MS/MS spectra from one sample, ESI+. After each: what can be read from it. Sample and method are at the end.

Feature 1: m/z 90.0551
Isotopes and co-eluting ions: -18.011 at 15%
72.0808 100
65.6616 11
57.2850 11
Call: The ion is C3H8NO2+. A better scan would help confirm this. Some main peaks are unassigned, so the spectrum may be mixed. It comes off at 14.9 min. Energy setting: 30.

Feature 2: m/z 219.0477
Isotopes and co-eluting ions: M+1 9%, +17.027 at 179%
219.0475 99 precursor
165.9669 2
159.9638 3
141.0006 100 C6H5O2S+ loss of C6H6
105.0450 21
95.0493 58 C6H7O+
77.0386 3
73.9312 2
53.0390 11 C4H5+
Call: [M+H]+ of C12H10O2S, probably Diphenylsulfone, O=S(=O)(c1ccccc1)c1ccccc1. Confidence 0.90. It comes off at 14.8 min. Energy setting: 30.
Ranked candidates for C12H10O2S [M+H]+: Diphenylsulfone, O=S(=O)(c1ccccc1)c1ccccc1: 0.90; something else: 0.10

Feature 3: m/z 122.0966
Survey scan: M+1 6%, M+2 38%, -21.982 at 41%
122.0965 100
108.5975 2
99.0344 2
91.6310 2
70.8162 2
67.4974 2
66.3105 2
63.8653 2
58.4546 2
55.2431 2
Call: The ion is C8H12N+. A better scan would help confirm this. It comes off at 14.9 min. Energy setting: 30.

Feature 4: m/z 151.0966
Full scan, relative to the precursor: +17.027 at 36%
123.0803 32
105.0699 9
90.0671 6
89.0598 100 C4H9O2+ loss of C2H6O2
Call: Tentatively Triethylene glycol, OCCOCCOCCO or a related isomer (C6H14O4, [M+H]+). Confidence 0.53. It comes off at 14.9 min. Energy setting: 30.
Ranked candidates for C6H14O4 [M+H]+: Triethylene glycol, OCCOCCOCCO: 0.48; something else: 0.52

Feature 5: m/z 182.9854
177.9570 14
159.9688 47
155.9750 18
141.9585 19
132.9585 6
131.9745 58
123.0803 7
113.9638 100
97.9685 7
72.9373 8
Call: Reads as inorganic or metal-containing ion. Confidence 0.80. It comes off at 15.0 min. Energy setting: 30.

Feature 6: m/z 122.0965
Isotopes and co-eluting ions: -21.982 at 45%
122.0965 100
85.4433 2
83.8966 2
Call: The ion is C8H12N+. A better scan would help confirm this. It comes off at 14.8 min. Energy setting: 30.

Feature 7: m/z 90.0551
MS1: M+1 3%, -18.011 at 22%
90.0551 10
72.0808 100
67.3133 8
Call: The ion is C3H8NO2+. A better scan would help confirm this. Some main peaks are unassigned, so the spectrum may be mixed. It comes off at 14.9 min. Energy setting: 30.

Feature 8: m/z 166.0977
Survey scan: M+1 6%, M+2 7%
166.0980 42 precursor
125.0709 8 C6H9N2O+ loss of C2H3N
124.0871 100 C6H10N3+ loss of C2H2O
120.0810 22
Call: Ion C8H12N3O+, likely [M+H]+ of C8H11N3O; structure open. Confidence 0.86. It comes off at 15.0 min. Energy setting: 30.

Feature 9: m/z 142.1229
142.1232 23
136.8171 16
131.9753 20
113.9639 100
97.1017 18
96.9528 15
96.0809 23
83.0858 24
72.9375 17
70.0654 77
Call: The ion is C8H16NO+. A better scan would help confirm this. The spectrum may be mixed. It comes off at 15.0 min. Energy setting: 30.

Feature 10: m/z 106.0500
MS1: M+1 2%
106.0499 7 precursor
88.0393 16 C3H6NO2+ loss of H2O
64.9275 19
60.0447 100 C2H6NO+ loss of CH2O2
Call: [M+H]+ of C3H7NO3; best candidate, uncertain: SERINE, NC(CO)C(=O)O. Confidence 0.62. It comes off at 14.9 min. Energy setting: 30.
Ranked candidates for C3H7NO3 [M+H]+: SERINE, NC(CO)C(=O)O: 0.62; something else: 0.38

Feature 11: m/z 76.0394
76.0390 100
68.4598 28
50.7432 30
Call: Tentative composition C2H6NO2+. A better scan would help confirm this. It comes off at 14.8 min. Energy setting: 30.

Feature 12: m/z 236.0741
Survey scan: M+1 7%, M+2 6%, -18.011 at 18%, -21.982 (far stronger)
219.0476 100 C12H11O2S+ loss of NH3
216.9677 31
159.1243 6
141.0005 14 C6H5O2S+ loss of C6H9N
Call: Tentative composition C12H14NO2S+. Confidence 0.51. It comes off at 14.8 min. Energy setting: 30.

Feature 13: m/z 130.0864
130.0859 3 precursor
84.0445 100 C4H6NO+ loss of C2H6O
Call: [M+H]+ of C6H11NO2; best candidate, uncertain: Pipecolic acid, O=C(O)C1CCCCN1. Confidence 0.65. The spectrum may be mixed. It comes off at 14.9 min. Energy setting: 30.
Ranked candidates for C6H11NO2 [M+H]+: Pipecolic acid, O=C(O)C1CCCCN1: 0.65; something else: 0.35

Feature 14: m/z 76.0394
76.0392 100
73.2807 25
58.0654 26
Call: Tentative composition C2H6NO2+. A better scan would help confirm this. It comes off at 14.9 min. Energy setting: 30.

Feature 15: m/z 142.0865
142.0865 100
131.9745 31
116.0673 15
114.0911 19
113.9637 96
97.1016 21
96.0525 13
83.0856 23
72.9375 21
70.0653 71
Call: Tentative composition C7H12NO2+. The spectrum may be mixed. It comes off at 15.0 min. Energy setting: 30.

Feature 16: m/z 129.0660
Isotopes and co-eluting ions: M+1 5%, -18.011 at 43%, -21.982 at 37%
129.0661 40 precursor
90.9045 10
84.0441 12 C4H6NO+ loss of CH3NO
83.0605 91 C4H7N2+ loss of CH2O2
61.0111 100
Call: Ion C5H9N2O2+, likely [M+H]+ of C5H8N2O2; structure open. Confidence 0.72. It comes off at 15.0 min. Energy setting: 30.
Ranked candidates for C5H8N2O2 [M+H]+: 2-Amino-4-cyanobutanoic acid, N#CCCC(N)C(=O)O: 0.14; 5-amino-3,4-dihydro-2H-pyrrole-2-carboxylic acid, NC1=NC(C(=O)O)CC1: 0.10; N=C1CNC(C(=O)O)C1 (in silico): 0.07; something else: 0.69

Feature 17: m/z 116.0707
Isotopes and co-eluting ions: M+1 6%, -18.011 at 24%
116.0708 17 precursor
80.4397 3
70.0653 100 C4H8N+ loss of CH2O2
64.2093 2
55.3378 2
Call: Ion C5H10NO2+, likely [M+H]+ of C5H9NO2; structure open. A better scan would help confirm this. Confidence 0.73. It comes off at 14.8 min. Energy setting: 30.
Ranked candidates for C5H9NO2 [M+H]+: Proline, O=C(O)C1CCCN1: 0.32; something else: 0.68

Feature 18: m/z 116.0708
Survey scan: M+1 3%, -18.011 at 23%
116.0707 21 precursor
70.0653 100 C4H8N+ loss of CH2O2
Call: Ion C5H10NO2+, likely [M+H]+ of C5H9NO2; structure open. A better scan would help confirm this. Confidence 0.73. It comes off at 14.9 min. Energy setting: 30.
Ranked candidates for C5H9NO2 [M+H]+: Proline, O=C(O)C1CCCN1: 0.32; something else: 0.68

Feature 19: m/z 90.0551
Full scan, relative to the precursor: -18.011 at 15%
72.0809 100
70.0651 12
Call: The ion is C3H8NO2+. Some main peaks are unassigned, so the spectrum may be mixed. It comes off at 15.0 min. Energy setting: 30.

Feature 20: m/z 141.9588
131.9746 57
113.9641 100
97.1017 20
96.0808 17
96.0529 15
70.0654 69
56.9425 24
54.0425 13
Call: Reads as inorganic or metal-containing ion. Confidence 0.80. The spectrum may be mixed. It comes off at 14.8 min. Energy setting: 30.

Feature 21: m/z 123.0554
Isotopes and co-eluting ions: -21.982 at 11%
123.0554 100 precursor
107.9552 2
96.0442 4 C5H6NO+ loss of HCN
80.0494 14 C5H6N+ loss of HNCO
Call: [M+H]+ of C6H6N2O; best candidate, uncertain: Nicotinamide, NC(=O)c1cccnc1. Confidence 0.60. It comes off at 14.9 min. Energy setting: 30.
Ranked candidates for C6H6N2O [M+H]+: Nicotinamide, NC(=O)c1cccnc1: 0.60; Isonicotinamide, NC(=O)c1ccncc1: 0.17; something else: 0.23

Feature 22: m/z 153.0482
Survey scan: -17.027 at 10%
153.0484 95 precursor
136.0217 86 C7H6NS+ loss of NH3
135.0806 22
135.0550 5
125.0967 38
107.0859 51
99.9439 4
94.0653 100 C6H8N+ loss of CHNS
79.0544 26 C6H7+ loss of CH2N2S
55.0545 5 C4H7+ loss of C3H2N2S
Call: Likely 1-Phenyl-2-thiourea, NC(=S)Nc1ccccc1 or a close isomer (C7H8N2S, [M+H]+). Class: Benzene and substituted derivatives. Confidence 0.86. It comes off at 14.8 min. Energy setting: 30.
Ranked candidates for C7H8N2S [M+H]+: 1-Phenyl-2-thiourea, NC(=S)Nc1ccccc1: 0.47; something else: 0.53

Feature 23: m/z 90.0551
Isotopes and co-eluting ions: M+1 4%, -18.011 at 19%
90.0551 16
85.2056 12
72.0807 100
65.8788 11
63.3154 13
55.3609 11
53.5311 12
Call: The ion is C3H8NO2+. A better scan would help confirm this. Some main peaks are unassigned, so the spectrum may be mixed. It comes off at 14.8 min. Energy setting: 30.

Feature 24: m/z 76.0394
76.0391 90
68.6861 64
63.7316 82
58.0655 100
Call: Tentative composition C2H6NO2+. A better scan would help confirm this. Some main peaks are unassigned, so the spectrum may be mixed. It comes off at 14.9 min. Energy setting: 30.

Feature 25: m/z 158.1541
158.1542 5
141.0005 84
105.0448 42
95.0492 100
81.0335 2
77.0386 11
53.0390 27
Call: Tentative composition C9H20NO+. This spectrum alone may not be enough to confirm it. Some main peaks are unassigned, so the spectrum may be mixed. The spectrum may be mixed. It comes off at 14.9 min. Energy setting: 30.

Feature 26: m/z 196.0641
196.0644 100 precursor
95.0857 19
84.0446 25 C4H6NO+
81.0699 16 C6H9+
Call: Ion C6H14NO4S+, likely [M+H]+ of C6H13NO4S; structure open. A better scan would help confirm this. Confidence 0.79. The spectrum may be mixed. It comes off at 14.8 min. Energy setting: 30.
Ranked candidates for C6H13NO4S [M+H]+: MES, O=S(=O)(O)CCN1CCOCC1: 0.10; something else: 0.90

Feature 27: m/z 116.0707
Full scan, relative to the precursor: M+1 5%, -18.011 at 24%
116.0709 25 precursor
70.0653 100 C4H8N+ loss of CH2O2
Call: Ion C5H10NO2+, likely [M+H]+ of C5H9NO2; structure open. Class: Carboxylic acids and derivatives. A better scan would help confirm this. Confidence 0.73. It comes off at 14.8 min. Energy setting: 30.
Ranked candidates for C5H9NO2 [M+H]+: Proline, O=C(O)C1CCCN1: 0.32; something else: 0.68

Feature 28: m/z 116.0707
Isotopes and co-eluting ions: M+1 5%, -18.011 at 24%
116.0710 21 precursor
103.7687 2
70.0653 100 C4H8N+ loss of CH2O2
Call: Ion C5H10NO2+, likely [M+H]+ of C5H9NO2; structure open. A better scan would help confirm this. Confidence 0.73. It comes off at 14.9 min. Energy setting: 30.
Ranked candidates for C5H9NO2 [M+H]+: Proline, O=C(O)C1CCCN1: 0.32; something else: 0.68

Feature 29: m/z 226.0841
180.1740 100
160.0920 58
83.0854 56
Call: The ion is C9H17KNO3+. This ion alone may not settle the call. It comes off at 14.8 min. Energy setting: 30.

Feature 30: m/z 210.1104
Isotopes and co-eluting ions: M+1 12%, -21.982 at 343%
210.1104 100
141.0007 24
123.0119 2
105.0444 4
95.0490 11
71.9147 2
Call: The ion is C9H17NNaO3+. This ion alone may not settle the call. It comes off at 15.0 min. Energy setting: 30.

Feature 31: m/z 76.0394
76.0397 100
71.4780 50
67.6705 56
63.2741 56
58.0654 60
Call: The ion is C2H6NO2+. A better scan would help confirm this. Some main peaks are unassigned, so the spectrum may be mixed. It comes off at 15.0 min. Energy setting: 30.

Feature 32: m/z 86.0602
86.0602 100 precursor
69.0701 5
69.0337 5 C4H5O+ loss of NH3
58.0655 19 C3H8N+ loss of CO
Call: Ion C4H8NO+, likely [M+H]+ of C4H7NO; structure open. Confidence 0.86. It comes off at 15.0 min. Energy setting: 30.

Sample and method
Species: Arabidopsis thaliana
MS platform: Thermo Q Exactive HF hybrid Orbitrap
Material: plant tissue
Method: HILIC amide, positive mode
Title: Arabidopsis Nit1 knockout metabolomics
